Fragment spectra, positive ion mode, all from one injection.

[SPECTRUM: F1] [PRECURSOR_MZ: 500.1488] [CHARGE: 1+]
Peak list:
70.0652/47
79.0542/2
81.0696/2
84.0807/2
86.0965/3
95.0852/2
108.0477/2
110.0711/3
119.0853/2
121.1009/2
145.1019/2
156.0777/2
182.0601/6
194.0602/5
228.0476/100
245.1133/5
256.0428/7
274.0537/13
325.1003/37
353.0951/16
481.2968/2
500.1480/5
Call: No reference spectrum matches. Tentative formulas, best first: C24H26N3O7S+ 0.12. Fragments with one fitting formula: 70.0652 C4H8N+. Often a marker: 70.0652 (proline immonium); isomers are possible. Retention time: 296 s.

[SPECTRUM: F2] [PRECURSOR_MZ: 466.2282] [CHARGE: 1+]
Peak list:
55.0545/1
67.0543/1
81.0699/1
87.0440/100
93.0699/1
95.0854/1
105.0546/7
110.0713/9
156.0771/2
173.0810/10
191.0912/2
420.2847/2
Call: Likely formula C20H32O11 ([M+NH4]+, ion C20H36NO11+). (p = 0.86). Retention time: 301 s.
Fragment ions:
87.0440 C4H7O2+
105.0546 C4H9O3+
173.0810 C8H13O4+
Candidates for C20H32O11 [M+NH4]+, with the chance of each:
CC(O)CC(=O)OC(C)CC(=O)OC(C)CC(=O)OC(C)CC(=O)OC(C)CC(=O)O 46%
not listed 54%

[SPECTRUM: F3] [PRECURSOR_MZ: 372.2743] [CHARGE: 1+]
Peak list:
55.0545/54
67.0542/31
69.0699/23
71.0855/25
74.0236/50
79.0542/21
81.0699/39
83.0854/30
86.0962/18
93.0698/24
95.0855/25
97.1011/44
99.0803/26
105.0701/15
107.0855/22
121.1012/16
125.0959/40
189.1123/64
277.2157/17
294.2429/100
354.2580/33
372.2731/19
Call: Likely formula C20H37NO5 ([M+H]+, ion C20H38NO5+). (p = 0.77). Retention time: 304 s.
Fragment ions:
55.0545 C4H7+
67.0542 C5H7+
69.0699 C5H9+
71.0855 C5H11+
74.0236 C2H4NO2+
79.0542 C6H7+
81.0699 C6H9+
83.0854 C6H11+
86.0962 C5H12N+
93.0698 C7H9+
95.0855 C7H11+
97.1011 C7H13+
99.0803 C6H11O+
105.0701 C8H9+
107.0855 C8H11+
121.1012 C9H13+
125.0959 C8H13O+
189.1123 C9H17O4+
277.2157 C18H29O2+
294.2429 C18H32NO2+
372.2731 C20H38NO5+ (precursor)

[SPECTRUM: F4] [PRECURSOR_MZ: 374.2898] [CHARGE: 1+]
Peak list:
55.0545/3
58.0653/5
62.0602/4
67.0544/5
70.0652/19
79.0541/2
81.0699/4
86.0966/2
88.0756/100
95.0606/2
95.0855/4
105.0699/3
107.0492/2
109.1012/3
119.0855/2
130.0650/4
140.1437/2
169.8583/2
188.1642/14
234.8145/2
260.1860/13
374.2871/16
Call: Likely formula C20H39NO5 ([M+H]+, ion C20H40NO5+). (p = 0.82). Retention time: 300 s.
Fragment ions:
58.0653 C3H8N+
67.0544 C5H7+
70.0652 C4H8N+
81.0699 C6H9+
88.0756 C4H10NO+
188.1642 C10H22NO2+
260.1860 C13H26NO4+
374.2871 C20H40NO5+ (precursor)

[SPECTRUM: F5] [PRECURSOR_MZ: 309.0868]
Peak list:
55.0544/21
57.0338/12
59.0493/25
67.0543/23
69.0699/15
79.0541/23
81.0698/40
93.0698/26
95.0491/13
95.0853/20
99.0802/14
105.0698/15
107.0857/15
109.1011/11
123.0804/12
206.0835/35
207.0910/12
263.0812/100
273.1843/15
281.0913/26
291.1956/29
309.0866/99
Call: Tentatively Flazin, O=C(O)c1cc2c([nH]c3ccccc32)c(-c2ccc(CO)o2)n1 (C17H12N2O4, [M+H]+). Retention time: 303 s.

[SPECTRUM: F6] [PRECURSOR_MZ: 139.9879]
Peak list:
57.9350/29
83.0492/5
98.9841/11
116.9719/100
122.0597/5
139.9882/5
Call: Likely inorganic or metal-containing ion. (p = 0.80). Retention time: 298 s.

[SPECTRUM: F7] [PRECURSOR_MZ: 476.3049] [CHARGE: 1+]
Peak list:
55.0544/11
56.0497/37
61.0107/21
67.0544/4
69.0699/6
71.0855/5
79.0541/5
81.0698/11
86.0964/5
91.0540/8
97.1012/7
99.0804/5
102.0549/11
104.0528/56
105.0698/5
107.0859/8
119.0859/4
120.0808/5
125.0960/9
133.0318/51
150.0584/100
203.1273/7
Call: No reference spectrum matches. Tentative formulas, best first: C24H46NO6S+ 0.28. Fragments with one fitting formula: 125.0960 C8H13O+, 107.0859 C8H11+, 102.0549 C4H8NO2+, 99.0804 C6H11O+, 97.1012 C7H13+, 91.0540 C7H7+, 81.0698 C6H9+, 71.0855 C5H11+, 69.0699 C5H9+, 56.0497 C3H6N+, 55.0544 C4H7+. Retention time: 302 s.

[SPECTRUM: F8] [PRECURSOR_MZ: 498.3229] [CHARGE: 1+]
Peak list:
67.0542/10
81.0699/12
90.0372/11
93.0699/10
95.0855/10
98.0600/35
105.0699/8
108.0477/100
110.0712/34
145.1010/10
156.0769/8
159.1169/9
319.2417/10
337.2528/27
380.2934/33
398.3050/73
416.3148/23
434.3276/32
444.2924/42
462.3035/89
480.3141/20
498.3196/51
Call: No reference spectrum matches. Tentative formulas, best first: C27H48NO5S+ 0.36. Mass differences fit 3 H2O to 444.2924. Fragments with one fitting formula: 159.1169 C12H15+, 156.0769 C6H10N3O2+, 145.1010 C11H13+, 110.0712 C5H8N3+, 105.0699 C8H9+, 98.0600 C5H8NO+, 95.0855 C7H11+, 93.0699 C7H9+, 81.0699 C6H9+, 67.0542 C5H7+. Often a marker: 110.0712 (histidine immonium); isomers are possible. Retention time: 305 s.

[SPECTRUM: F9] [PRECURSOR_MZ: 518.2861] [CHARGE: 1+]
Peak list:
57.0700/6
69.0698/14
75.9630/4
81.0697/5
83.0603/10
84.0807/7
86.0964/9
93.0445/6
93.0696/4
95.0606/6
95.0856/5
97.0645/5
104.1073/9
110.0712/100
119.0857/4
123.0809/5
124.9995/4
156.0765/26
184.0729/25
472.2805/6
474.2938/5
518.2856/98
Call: Ion formula probably C23H46NNaO8P+. This ion alone may not settle the call. Retention time: 295 s.

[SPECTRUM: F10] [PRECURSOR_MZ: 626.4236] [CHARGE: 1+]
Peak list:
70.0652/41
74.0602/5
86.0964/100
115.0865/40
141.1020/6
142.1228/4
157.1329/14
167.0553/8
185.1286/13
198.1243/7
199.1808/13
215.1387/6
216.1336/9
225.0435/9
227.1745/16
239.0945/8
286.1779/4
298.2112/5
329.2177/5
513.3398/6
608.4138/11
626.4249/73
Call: Likely formula C30H55N7O7 ([M+H]+, ion C30H56N7O7+). (p = 0.76). Retention time: 301 s.
Fragment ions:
70.0652 C4H8N+
74.0602 C3H8NO+
86.0964 C5H12N+
115.0865 C5H11N2O+
141.1020 C7H13N2O+
142.1228 C8H16NO+
157.1329 C8H17N2O+
185.1286 C9H17N2O2+
198.1243 C9H16N3O2+
199.1808 C11H23N2O+
215.1387 C10H19N2O3+
216.1336 C9H18N3O3+
227.1745 C12H23N2O2+
286.1779 C14H20N7+
329.2177 C15H29N4O4+
513.3398 C24H45N6O6+
608.4138 C30H54N7O6+
626.4249 C30H56N7O7+ (precursor)

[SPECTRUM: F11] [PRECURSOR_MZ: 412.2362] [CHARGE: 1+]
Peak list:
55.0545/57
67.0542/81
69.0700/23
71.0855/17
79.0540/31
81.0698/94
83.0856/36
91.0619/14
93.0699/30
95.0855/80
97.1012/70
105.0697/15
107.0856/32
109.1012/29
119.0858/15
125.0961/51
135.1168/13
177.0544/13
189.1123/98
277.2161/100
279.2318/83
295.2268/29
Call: Likely formula C18H34O7S ([M+NH4]+, ion C18H38NO7S+). (p = 0.85). Retention time: 300 s.
Fragment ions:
55.0545 C4H7+
67.0542 C5H7+
69.0700 C5H9+
71.0855 C5H11+
79.0540 C6H7+
81.0698 C6H9+
83.0856 C6H11+
93.0699 C7H9+
95.0855 C7H11+
97.1012 C7H13+
105.0697 C8H9+
107.0856 C8H11+
109.1012 C8H13+
119.0858 C9H11+
125.0961 C8H13O+
135.1168 C10H15+
177.0544 C10H9O3+
189.1123 C9H17O4+

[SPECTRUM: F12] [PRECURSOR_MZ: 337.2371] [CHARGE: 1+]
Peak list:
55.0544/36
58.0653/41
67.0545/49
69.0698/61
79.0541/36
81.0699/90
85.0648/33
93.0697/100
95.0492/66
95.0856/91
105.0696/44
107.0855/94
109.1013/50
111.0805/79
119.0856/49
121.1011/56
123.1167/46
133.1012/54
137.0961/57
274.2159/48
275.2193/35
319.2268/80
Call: Likely formula C20H32O4 ([M+H]+, ion C20H33O4+). (p = 0.82). Retention time: 298 s.
Fragment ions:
55.0544 C4H7+
67.0545 C5H7+
69.0698 C5H9+
79.0541 C6H7+
81.0699 C6H9+
85.0648 C5H9O+
93.0697 C7H9+
95.0492 C6H7O+
95.0856 C7H11+
105.0696 C8H9+
107.0855 C8H11+
109.1013 C8H13+
111.0805 C7H11O+
119.0856 C9H11+
121.1011 C9H13+
123.1167 C9H15+
133.1012 C10H13+
137.0961 C9H13O+
319.2268 C20H31O3+
Candidates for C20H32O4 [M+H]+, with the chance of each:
CC1(C(=O)O)CCCC2(C)C3CCC4CC3(CCC12)CC4(O)CO 6%
sarcophytrol U, C=C1CCC(O)C(C)(O)CCC(=C(C)C)C=CC2(C)CCC1OO2 5%
not listed 89%

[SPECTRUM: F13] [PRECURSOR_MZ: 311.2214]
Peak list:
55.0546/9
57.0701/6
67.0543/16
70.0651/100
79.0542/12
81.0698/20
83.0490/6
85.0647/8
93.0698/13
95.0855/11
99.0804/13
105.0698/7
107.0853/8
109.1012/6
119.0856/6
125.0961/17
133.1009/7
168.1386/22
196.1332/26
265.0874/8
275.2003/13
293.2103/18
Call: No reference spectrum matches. No confident formula. Mass differences fit H2O to 293.2103, 2 H2O to 275.2003. Fragments with one fitting formula: 133.1009 C10H13+, 125.0961 C8H13O+, 119.0856 C9H11+, 109.1012 C8H13+, 107.0853 C8H11+, 105.0698 C8H9+, 99.0804 C6H11O+, 95.0855 C7H11+, 93.0698 C7H9+, 85.0647 C5H9O+, 83.0490 C5H7O+, 81.0698 C6H9+, 79.0542 C6H7+, 70.0651 C4H8N+, 67.0543 C5H7+, 57.0701 C4H9+, 55.0546 C4H7+. Often a marker: 70.0651 (proline immonium); isomers are possible. Retention time: 298 s.

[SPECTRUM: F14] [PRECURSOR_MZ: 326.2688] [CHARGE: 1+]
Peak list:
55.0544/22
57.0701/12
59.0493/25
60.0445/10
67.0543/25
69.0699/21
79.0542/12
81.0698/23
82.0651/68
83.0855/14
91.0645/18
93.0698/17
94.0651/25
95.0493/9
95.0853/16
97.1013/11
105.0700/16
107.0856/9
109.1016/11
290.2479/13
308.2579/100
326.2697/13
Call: Tentatively the lipid SPB 19:3;O3 (C19H35NO3, [M+H]+). (p = 0.75). Retention time: 300 s.
Fragment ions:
55.0544 C4H7+
57.0701 C4H9+
59.0493 C3H7O+
60.0445 C2H6NO+
67.0543 C5H7+
69.0699 C5H9+
79.0542 C6H7+
81.0698 C6H9+
82.0651 C5H8N+
83.0855 C6H11+
93.0698 C7H9+
94.0651 C6H8N+
95.0493 C6H7O+
95.0853 C7H11+
97.1013 C7H13+
105.0700 C8H9+
107.0856 C8H11+
109.1016 C8H13+
290.2479 C19H32NO+
308.2579 C19H34NO2+
326.2697 C19H36NO3+ (precursor)

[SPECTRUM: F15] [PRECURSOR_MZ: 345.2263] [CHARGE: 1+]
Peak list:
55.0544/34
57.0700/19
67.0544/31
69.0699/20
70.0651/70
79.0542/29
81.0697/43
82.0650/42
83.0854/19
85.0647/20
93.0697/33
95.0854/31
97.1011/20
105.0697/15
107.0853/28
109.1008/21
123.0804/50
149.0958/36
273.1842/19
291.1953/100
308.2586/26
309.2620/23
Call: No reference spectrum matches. No confident formula. Mass differences fit 3 H2O to 291.1953. Fragments with one fitting formula: 149.0958 C10H13O+, 123.0804 C8H11O+, 109.1008 C8H13+, 107.0853 C8H11+, 105.0697 C8H9+, 97.1011 C7H13+, 95.0854 C7H11+, 93.0697 C7H9+, 85.0647 C5H9O+, 83.0854 C6H11+, 82.0650 C5H8N+, 81.0697 C6H9+, 79.0542 C6H7+, 70.0651 C4H8N+, 69.0699 C5H9+, 67.0544 C5H7+, 57.0700 C4H9+, 55.0544 C4H7+. Often a marker: 70.0651 (proline immonium); isomers are possible. Retention time: 298 s.

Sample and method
Species: Mus musculus
Instrument: Q Exactive
Preparation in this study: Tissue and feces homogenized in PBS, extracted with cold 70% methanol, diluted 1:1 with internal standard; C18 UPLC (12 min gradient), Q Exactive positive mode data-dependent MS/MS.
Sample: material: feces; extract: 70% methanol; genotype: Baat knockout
Study: BAAT knockout mouse metabolome
Keywords: Mouse, bile acid, BAAT
